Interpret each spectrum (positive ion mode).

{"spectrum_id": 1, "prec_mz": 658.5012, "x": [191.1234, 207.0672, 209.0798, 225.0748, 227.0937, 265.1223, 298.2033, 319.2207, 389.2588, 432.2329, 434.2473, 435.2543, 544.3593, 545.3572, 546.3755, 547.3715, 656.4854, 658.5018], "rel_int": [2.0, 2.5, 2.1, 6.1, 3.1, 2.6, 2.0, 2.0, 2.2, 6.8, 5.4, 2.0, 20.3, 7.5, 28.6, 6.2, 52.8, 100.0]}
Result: Ion formula probably C38H69NNaO6+. Another ion of the same compound would help confirm this. RT 10.5 min.

{"spectrum_id": 2, "prec_mz": 636.5186, "x": [190.1202, 192.1368, 205.1210, 218.1206, 221.1362, 234.1140, 236.1246, 237.1106, 237.1413, 260.1594, 262.1062, 264.1217, 265.1338, 282.1301, 534.3168, 633.4996, 634.5033, 634.6455], "rel_int": [9.2, 29.0, 6.5, 6.1, 9.0, 6.7, 11.1, 9.4, 10.3, 7.0, 15.6, 100.0, 8.7, 13.1, 6.1, 10.9, 8.0, 6.4], "assignment": ["", "", "", "", "", "", "", "", "", "", "C14H16NO4+", "C14H18NO4+", "", "", "", "", "", ""]}
Result: Ion formula probably C38H70NO6+. This scan alone may not settle the call. (p = 0.76). RT 10.5 min.

{"spectrum_id": 3, "prec_mz": 668.5450, "x": [261.2171, 263.2391, 264.2403, 337.2745, 338.2731, 339.2894, 340.2860, 441.2326, 491.3640, 520.4456, 527.4859, 552.3602, 553.3550, 599.5038, 600.5092, 617.5156, 665.4856, 666.4775], "rel_int": [4.6, 9.5, 6.5, 100.0, 30.3, 11.8, 4.6, 5.8, 5.2, 5.2, 4.6, 4.8, 6.5, 39.6, 13.3, 9.8, 11.8, 8.9], "assignment": ["", "", "", "C21H37O3+", "", "C21H39O3+", "", "", "", "", "", "", "", "", "", "", "", ""]}
Result: Ion formula probably C39H74NO7+. RT 10.1 min.

{"spectrum_id": 4, "prec_mz": 580.4579, "x": [190.0915, 190.1228, 191.1071, 192.1385, 193.0854, 207.0691, 218.1173, 220.0957, 234.1098, 236.1279, 237.1276, 237.1618, 238.1399, 239.2360, 262.1069, 264.1225, 265.1295, 282.1321], "rel_int": [9.2, 27.8, 8.0, 23.7, 6.2, 4.6, 24.9, 30.5, 12.3, 16.0, 11.2, 5.1, 6.3, 5.0, 21.2, 100.0, 25.5, 10.5], "assignment": ["", "C12H16NO+", "C12H15O2+", "C12H18NO+", "C11H13O3+", "", "C13H16NO2+", "C12H14NO3+", "", "C13H18NO3+", "C17H17O+", "", "", "C16H31O+", "C14H16NO4+", "C14H18NO4+", "C14H19NO4+•", "C14H20NO5+"]}
Result: Ion formula probably C34H62NO6+. Another ion of the same compound would help confirm this. (p = 0.64). RT 9.8 min.

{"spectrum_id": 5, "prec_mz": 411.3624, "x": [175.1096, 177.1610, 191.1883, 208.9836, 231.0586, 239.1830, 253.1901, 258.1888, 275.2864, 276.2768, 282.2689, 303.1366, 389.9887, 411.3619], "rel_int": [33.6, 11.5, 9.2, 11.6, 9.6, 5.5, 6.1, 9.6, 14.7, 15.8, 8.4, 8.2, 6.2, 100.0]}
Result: The ion is C29H47O+. This scan alone may not settle the call. RT 10.6 min.

{"spectrum_id": 6, "prec_mz": 668.5441, "x": [233.2254, 238.1037, 243.2082, 247.2375, 261.2199, 262.2242, 265.2533, 318.2590, 335.2581, 336.2588, 337.2769, 339.2880, 340.2894, 341.2938, 493.3893, 533.4163, 599.5014, 600.5032], "rel_int": [8.5, 7.5, 16.9, 19.8, 24.5, 16.5, 16.2, 8.3, 85.0, 15.6, 11.8, 100.0, 22.4, 12.6, 9.4, 17.2, 19.8, 7.9], "assignment": ["C17H29+", "", "", "", "C18H29O+", "", "C18H33O+", "", "C21H35O3+", "", "C24H35N+•", "C21H39O3+", "", "", "C30H53O5+ loss of C9H21NO2", "", "", ""]}
Result: Ion formula probably C39H74NO7+. (p = 0.85). RT 10.2 min.

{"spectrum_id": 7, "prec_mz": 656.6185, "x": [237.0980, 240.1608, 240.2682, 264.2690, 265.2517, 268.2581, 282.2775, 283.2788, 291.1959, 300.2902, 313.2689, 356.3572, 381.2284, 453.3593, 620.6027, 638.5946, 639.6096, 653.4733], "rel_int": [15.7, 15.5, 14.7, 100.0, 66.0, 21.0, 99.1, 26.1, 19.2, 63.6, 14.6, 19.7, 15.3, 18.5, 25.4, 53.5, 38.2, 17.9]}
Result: Likely the lipid Cer 40:0;O4 (C40H81NO5, [M+H]+). RT 9.8 min.

{"spectrum_id": 8, "prec_mz": 636.5199, "x": [190.1216, 191.1118, 192.1398, 208.1275, 216.1005, 218.1152, 236.1282, 246.1151, 262.1081, 263.1173, 264.1228, 265.1276, 280.1176, 282.1339, 283.1406, 399.3377, 467.3789, 599.4717], "rel_int": [16.8, 7.8, 21.1, 7.6, 16.5, 14.9, 21.1, 8.4, 17.8, 10.7, 100.0, 28.0, 15.8, 8.2, 10.5, 7.8, 8.3, 10.3], "assignment": ["C12H16NO+", "", "", "", "", "", "C13H18NO3+", "", "C14H16NO4+", "", "C14H18NO4+", "", "C14H18NO5+", "C14H20NO5+", "C14H21NO5+•", "", "", ""]}
Result: Ion formula probably C38H70NO6+. (p = 0.60). RT 10.5 min.

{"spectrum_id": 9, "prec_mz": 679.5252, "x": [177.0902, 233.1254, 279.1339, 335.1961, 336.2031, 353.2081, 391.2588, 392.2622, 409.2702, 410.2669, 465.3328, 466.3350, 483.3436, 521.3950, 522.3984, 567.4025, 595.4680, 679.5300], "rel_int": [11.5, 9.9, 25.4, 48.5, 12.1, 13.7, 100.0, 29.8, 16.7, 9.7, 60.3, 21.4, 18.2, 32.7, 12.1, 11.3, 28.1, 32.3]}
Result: Ranked ion formulas (unconfirmed): C39H71N2O7+, score 0.29. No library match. RT 10.1 min.

{"spectrum_id": 10, "prec_mz": 630.4935, "x": [193.0504, 195.0662, 197.0828, 198.0857, 213.0760, 221.0436, 223.0604, 239.0555, 241.0716, 242.0736, 251.1259, 259.0774, 259.2102, 299.2565, 339.2835, 349.2295, 351.2476, 521.3156], "rel_int": [22.4, 57.8, 39.9, 10.2, 10.3, 79.0, 85.9, 27.5, 100.0, 24.9, 17.4, 12.1, 15.6, 11.8, 14.5, 31.9, 11.1, 16.1], "assignment": ["", "", "C13H11NO+•", "", "C10H13O5+", "C11H9O5+", "C11H11O5+", "C11H11O6+", "C11H13O6+", "", "", "", "", "C18H35O3+", "", "", "", ""]}
Result: Ion formula probably C35H68NO8+. This scan alone may not settle the call. (p = 0.79). RT 10.2 min.

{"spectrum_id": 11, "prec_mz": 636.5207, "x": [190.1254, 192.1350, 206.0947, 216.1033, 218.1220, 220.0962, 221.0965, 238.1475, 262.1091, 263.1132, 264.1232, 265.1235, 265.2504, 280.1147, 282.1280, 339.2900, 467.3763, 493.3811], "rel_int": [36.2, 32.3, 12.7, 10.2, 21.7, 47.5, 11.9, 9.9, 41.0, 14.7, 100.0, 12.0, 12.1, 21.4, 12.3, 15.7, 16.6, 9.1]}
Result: Ion formula probably C38H70NO6+. This scan alone may not settle the call. RT 10.5 min.

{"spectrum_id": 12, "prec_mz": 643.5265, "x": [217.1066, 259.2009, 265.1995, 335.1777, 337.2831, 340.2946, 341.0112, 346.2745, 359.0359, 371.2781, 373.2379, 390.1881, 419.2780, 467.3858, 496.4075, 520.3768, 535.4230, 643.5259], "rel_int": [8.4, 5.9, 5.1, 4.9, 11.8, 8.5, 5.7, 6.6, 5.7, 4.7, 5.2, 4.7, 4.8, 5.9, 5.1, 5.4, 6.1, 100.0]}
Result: Ion formula probably C41H71O5+. This scan alone may not settle the call. RT 9.9 min.

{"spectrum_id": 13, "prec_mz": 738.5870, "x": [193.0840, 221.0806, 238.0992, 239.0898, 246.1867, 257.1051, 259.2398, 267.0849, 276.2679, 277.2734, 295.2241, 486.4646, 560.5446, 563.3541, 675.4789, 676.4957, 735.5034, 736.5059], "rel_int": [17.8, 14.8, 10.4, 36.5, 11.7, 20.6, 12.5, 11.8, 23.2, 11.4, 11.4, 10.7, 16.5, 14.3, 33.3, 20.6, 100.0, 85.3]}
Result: The ion is C43H80NO8+. This scan alone may not settle the call. Much of the strong signal is not assigned to this ion. RT 10.2 min.

{"spectrum_id": 14, "prec_mz": 730.5346, "x": [193.0847, 211.0937, 221.0815, 237.0790, 239.0914, 240.0970, 246.1444, 257.1030, 294.1322, 295.1384, 299.1130, 312.1459, 391.2863, 417.2954, 477.3173, 618.3926, 670.5087, 728.5047], "rel_int": [16.0, 9.6, 7.8, 20.5, 100.0, 5.3, 5.3, 21.3, 47.9, 8.9, 5.8, 5.4, 7.5, 8.0, 17.4, 10.9, 6.7, 18.4], "assignment": ["", "", "C12H13O4+", "C15H11NO2+•", "C12H15O5+", "", "", "", "C15H20NO5+", "", "", "", "", "", "", "", "", ""]}
Result: Ion formula probably C40H77NO8P+. RT 10.3 min.

{"spectrum_id": 15, "prec_mz": 666.5298, "x": [175.1488, 245.2261, 261.2191, 263.2322, 277.2159, 317.2554, 335.2568, 336.2605, 337.2734, 338.2817, 339.2826, 351.2542, 479.3781, 491.3760, 531.4095, 597.4875, 598.4833, 664.4962], "rel_int": [6.8, 7.6, 39.4, 8.4, 14.7, 9.4, 63.7, 16.4, 100.0, 25.6, 8.9, 6.7, 6.7, 8.9, 10.7, 10.8, 12.2, 6.1], "assignment": ["C13H19+", "C18H29+", "", "", "C18H29O2+", "", "C21H35O3+", "", "C21H37O3+", "", "", "C21H35O4+", "", "", "", "", "C38H64NO4+ loss of CH8O3", ""]}
Result: Ion formula probably C39H72NO7+. RT 9.9 min.

{"spectrum_id": 16, "prec_mz": 653.5459, "x": [190.1225, 192.1387, 218.1195, 220.0952, 220.1342, 234.1121, 236.1289, 238.1403, 254.1404, 262.1070, 264.1227, 265.1255, 282.1326, 283.1364, 300.1395, 544.3633], "rel_int": [9.6, 29.1, 9.8, 3.7, 5.4, 3.9, 7.5, 3.6, 3.9, 12.7, 100.0, 19.3, 22.4, 3.2, 3.5, 5.0], "assignment": ["C12H16NO+", "C12H18NO+", "", "", "", "", "C13H18NO3+", "", "", "C14H16NO4+", "C14H18NO4+", "", "C14H20NO5+", "", "", ""]}
Result: Ion formula probably C38H73N2O6+. Another ion of the same compound would help confirm this. (p = 0.70). RT 10.5 min.

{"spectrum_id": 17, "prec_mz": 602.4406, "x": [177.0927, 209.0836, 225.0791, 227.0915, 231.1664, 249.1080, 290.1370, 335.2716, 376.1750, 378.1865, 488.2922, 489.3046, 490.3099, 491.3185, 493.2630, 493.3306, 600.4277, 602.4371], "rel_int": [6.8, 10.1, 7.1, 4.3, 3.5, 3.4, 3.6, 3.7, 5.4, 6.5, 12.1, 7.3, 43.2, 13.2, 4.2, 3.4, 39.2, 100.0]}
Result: Ion formula probably C34H61NNaO6+. This scan alone may not settle the call. RT 9.7 min.

{"spectrum_id": 18, "prec_mz": 627.4820, "x": [177.0864, 181.0490, 185.0852, 207.1497, 211.0607, 213.0748, 235.0608, 249.2371, 265.1844, 323.2134, 337.2291, 339.2274, 339.2912, 375.3005, 485.3775, 566.0624, 573.4431, 625.4603], "rel_int": [11.3, 9.1, 13.7, 6.7, 10.6, 100.0, 10.7, 10.5, 9.1, 7.5, 15.1, 6.4, 11.1, 8.9, 7.5, 6.5, 6.7, 10.7], "assignment": ["", "C9H9O4+", "", "", "C10H11O5+", "C10H13O5+", "C12H11O5+", "", "", "", "", "", "", "", "", "", "", ""]}
Result: Ion formula probably C36H67O8+. Another ion of the same compound would help confirm this. (p = 0.64). RT 10.3 min.

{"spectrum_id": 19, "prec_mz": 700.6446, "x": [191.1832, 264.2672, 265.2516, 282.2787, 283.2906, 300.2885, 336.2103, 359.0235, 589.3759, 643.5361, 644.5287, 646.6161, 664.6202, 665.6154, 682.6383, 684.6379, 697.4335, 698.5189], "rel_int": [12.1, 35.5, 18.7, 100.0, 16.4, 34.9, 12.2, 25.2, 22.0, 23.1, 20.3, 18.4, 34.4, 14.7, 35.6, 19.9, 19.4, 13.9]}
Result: Ion C42H86NO6+, likely [M+H]+ of C42H85NO6; structure open. RT 9.9 min.

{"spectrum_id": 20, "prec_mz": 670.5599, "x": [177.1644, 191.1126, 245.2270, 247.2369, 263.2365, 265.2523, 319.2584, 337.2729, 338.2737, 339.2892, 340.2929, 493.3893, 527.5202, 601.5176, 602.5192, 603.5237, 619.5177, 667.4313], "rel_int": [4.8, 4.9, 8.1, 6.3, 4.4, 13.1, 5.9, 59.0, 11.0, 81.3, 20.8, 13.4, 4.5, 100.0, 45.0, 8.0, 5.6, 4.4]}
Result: The ion is C39H76NO7+. RT 10.4 min.

{"spectrum_id": 21, "prec_mz": 670.5610, "x": [263.2399, 265.2497, 319.2650, 337.2743, 338.2766, 339.2888, 340.2942, 341.2977, 433.2970, 493.3875, 494.3821, 601.5204, 602.5271, 603.5277, 619.5276], "rel_int": [13.7, 7.8, 3.2, 44.9, 18.2, 100.0, 27.0, 3.6, 4.3, 9.4, 6.1, 59.6, 25.6, 6.6, 4.6], "assignment": ["", "", "", "C21H37O3+", "", "C21H39O3+", "", "", "", "", "", "", "", "", ""]}
Result: Ion C39H76NO7+, likely [M+NH4]+ of C39H72O7; structure open. (p = 0.90). RT 10.4 min.

{"spectrum_id": 22, "prec_mz": 700.6442, "x": [252.2659, 264.2667, 265.2563, 266.2588, 282.2796, 283.2827, 284.2846, 300.2905, 301.2918, 318.3015, 340.2870, 589.3852, 646.6111, 647.6154, 664.6224, 665.6299, 682.6305, 683.6358], "rel_int": [14.0, 39.0, 13.6, 9.9, 100.0, 29.2, 6.7, 32.2, 15.5, 8.3, 6.2, 7.4, 17.8, 11.9, 35.5, 16.2, 57.9, 31.5], "assignment": ["", "", "", "", "C18H36NO+", "", "", "C18H38NO2+", "", "C18H40NO3+", "", "", "C42H80NO3+ loss of 3 H2O", "", "C42H82NO4+ loss of 2 H2O", "", "C42H84NO5+ loss of H2O", ""]}
Result: Ion C42H86NO6+, likely [M+H]+ of C42H85NO6; structure open. Likely class: Sphingolipids. (p = 0.98). RT 10.0 min.

{"spectrum_id": 23, "prec_mz": 599.4634, "x": [168.9720, 229.0010, 258.1090, 263.2351, 265.2109, 265.2487, 299.2598, 300.2093, 317.2080, 317.2589, 318.2117, 319.2282, 319.2624, 321.2431, 581.4783, 597.2948, 597.4476, 599.4656], "rel_int": [7.1, 7.1, 6.3, 5.3, 5.0, 4.8, 6.9, 7.2, 67.2, 8.4, 10.0, 6.5, 5.0, 7.2, 5.5, 6.7, 7.0, 100.0], "assignment": ["", "", "", "C16H32NaO+", "", "C16H34NaO+", "", "C20H28O2+•", "C18H30NaO3+", "", "", "", "C21H35O2+", "C20H33O3+", "", "", "", "precursor"]}
Result: Ion formula probably C36H64NaO5+. (p = 0.60). RT 10.4 min.

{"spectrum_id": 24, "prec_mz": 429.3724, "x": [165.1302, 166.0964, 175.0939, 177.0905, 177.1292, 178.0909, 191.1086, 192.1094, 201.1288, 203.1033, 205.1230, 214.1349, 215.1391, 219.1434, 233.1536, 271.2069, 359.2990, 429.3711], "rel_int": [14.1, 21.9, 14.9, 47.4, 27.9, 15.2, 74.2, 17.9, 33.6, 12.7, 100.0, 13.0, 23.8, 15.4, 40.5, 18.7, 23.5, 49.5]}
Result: The ion is C29H49O2+. RT 10.0 min.

{"spectrum_id": 25, "prec_mz": 393.3146, "x": [183.1190, 195.1181, 198.1112, 199.1094, 208.1287, 211.1483, 215.1402, 224.1583, 225.1594, 241.1570, 249.1647, 253.1587, 254.1667, 266.1779, 267.1743, 268.1811, 269.1844, 393.3148], "rel_int": [4.3, 4.3, 4.2, 3.4, 3.6, 6.6, 6.0, 4.1, 3.2, 3.4, 5.7, 18.5, 6.4, 3.7, 13.9, 100.0, 23.2, 34.8], "assignment": ["", "", "", "", "", "C16H19+ loss of C12H22O", "", "", "", "", "C19H21+ loss of C9H20O", "C18H21O+ loss of C10H20", "", "", "C19H23O+ loss of C9H18", "C19H24O+•", "", "precursor"]}
Result: Ion C28H41O+, likely [M+H]+ of C28H40O; structure open. This scan alone may not settle the call. (p = 0.79). RT 9.9 min.
Structure candidates for C28H40O [M+H]+, most likely first: Ergosta-4,6,8(14),22-tetraen-3-one, CC(C)C(C)C=CC(C)C1CCC2=C3C=CC4=CC(=O)CCC4(C)C3CCC21C (0.22); C=C(C=CC(C)C1CCC2C3=CC=C4CCCCC4(C)C3CCC21C)C(C)C=O (0.05); CC(C)C(C)C=CC(C)C1C=CC2C3=C(CCC21C)C1(C)CCC(=O)CC1=CC3 (in silico) (0.03); none of these (0.70)

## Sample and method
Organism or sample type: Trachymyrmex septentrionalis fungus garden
MS platform: maXis
Study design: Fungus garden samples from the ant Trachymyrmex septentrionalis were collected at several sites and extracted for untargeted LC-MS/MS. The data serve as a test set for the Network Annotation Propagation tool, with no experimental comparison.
This injection: extract: dichloromethane/methanol; method: C18 reversed phase, ESI, maXis Q-TOF; material: fungus garden
Data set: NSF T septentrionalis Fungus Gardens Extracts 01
